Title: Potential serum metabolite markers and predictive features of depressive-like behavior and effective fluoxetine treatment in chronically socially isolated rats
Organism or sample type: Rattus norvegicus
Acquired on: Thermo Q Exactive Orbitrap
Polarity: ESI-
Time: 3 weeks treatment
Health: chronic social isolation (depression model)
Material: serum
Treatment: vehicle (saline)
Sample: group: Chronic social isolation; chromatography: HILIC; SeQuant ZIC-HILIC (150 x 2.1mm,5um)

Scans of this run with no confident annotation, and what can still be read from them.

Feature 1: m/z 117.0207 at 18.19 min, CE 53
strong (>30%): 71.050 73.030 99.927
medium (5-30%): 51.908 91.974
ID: Best ion formula, uncertain: C5HN4-. Another ion of the same compound would help confirm this. Some main peaks are unassigned, so the spectrum may be mixed. The spectrum may be mixed.

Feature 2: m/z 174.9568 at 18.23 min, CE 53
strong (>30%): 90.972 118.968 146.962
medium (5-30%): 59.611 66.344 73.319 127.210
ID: Likely calcium adduct ion: CaC3H3O6-.

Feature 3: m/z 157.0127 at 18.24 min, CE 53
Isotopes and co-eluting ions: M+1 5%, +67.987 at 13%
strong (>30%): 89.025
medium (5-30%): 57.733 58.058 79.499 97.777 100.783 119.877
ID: Best ion formula, uncertain: C5H2N4NaO-. Another ion of the same compound would help confirm this. Some main peaks are unassigned, so the spectrum may be mixed.

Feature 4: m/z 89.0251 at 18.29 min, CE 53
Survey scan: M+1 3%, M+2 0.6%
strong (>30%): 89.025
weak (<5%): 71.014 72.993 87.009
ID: Likely formula C3H6O3 ([M-H]-, ion C3H5O3-).
Possible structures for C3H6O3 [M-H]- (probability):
  Lactic acid, CC(O)C(=O)O (0.17)
  1,1-dihydroxypropan-2-one, CC(=O)C(O)O (0.08)
  Dihydroxyacetone, O=C(CO)CO (0.06)
  prop-2-ene-1,1,2-triol, C=C(O)C(O)O (0.05)
  3,3-dihydroxypropanal, O=CCC(O)O (0.04)
  something else (0.60)
Annotated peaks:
  89.025 = C3H5O3- (precursor)
  72.993 = C2HO3- loss of CH4
  71.014 = C3H3O2- loss of H2O

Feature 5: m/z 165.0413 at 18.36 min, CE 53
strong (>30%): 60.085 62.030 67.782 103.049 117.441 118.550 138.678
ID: Best ion formula, uncertain: C6H5N4O2-. Some main peaks are unassigned, so the spectrum may be mixed. The spectrum may be mixed.

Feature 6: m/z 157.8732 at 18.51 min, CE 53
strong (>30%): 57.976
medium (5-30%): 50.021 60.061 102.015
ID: Likely inorganic or metal-containing ion. A better scan would help confirm this.

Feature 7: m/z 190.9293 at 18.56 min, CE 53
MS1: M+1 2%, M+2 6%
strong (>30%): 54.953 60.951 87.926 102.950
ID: Likely inorganic or metal-containing ion.

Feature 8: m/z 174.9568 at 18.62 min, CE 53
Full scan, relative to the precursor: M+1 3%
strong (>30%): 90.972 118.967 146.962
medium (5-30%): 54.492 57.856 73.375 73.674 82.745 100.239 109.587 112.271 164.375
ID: Likely calcium adduct ion: CaC3H3O6-.

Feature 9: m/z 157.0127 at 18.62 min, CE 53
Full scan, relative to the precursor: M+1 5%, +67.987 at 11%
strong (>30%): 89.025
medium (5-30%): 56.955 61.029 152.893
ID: Best ion formula, uncertain: C5H2N4NaO-. Another ion of the same compound would help confirm this. Some main peaks are unassigned, so the spectrum may be mixed.

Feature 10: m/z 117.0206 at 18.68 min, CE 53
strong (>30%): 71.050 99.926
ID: Best ion formula, uncertain: C5HN4-. Another ion of the same compound would help confirm this. The spectrum may be mixed.

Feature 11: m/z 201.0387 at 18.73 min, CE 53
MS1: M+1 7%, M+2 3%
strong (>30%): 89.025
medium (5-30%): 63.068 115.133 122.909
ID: Best ion formula, uncertain: C7H6N4NaO2-. Another ion of the same compound would help confirm this.

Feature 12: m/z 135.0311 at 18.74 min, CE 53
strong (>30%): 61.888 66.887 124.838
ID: The ion is C5H3N4O-. The spectrum may be mixed.

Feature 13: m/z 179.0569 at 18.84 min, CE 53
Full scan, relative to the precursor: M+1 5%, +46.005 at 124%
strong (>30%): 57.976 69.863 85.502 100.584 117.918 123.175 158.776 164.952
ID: Best ion formula, uncertain: C7H7N4O2-. A better scan would help confirm this. Some main peaks are unassigned, so the spectrum may be mixed.

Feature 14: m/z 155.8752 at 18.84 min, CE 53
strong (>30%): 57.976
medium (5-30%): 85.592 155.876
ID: Likely inorganic or metal-containing ion. A better scan would help confirm this.

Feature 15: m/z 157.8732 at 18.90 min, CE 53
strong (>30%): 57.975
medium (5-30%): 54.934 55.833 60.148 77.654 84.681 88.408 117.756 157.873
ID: Likely inorganic or metal-containing ion. A better scan would help confirm this.
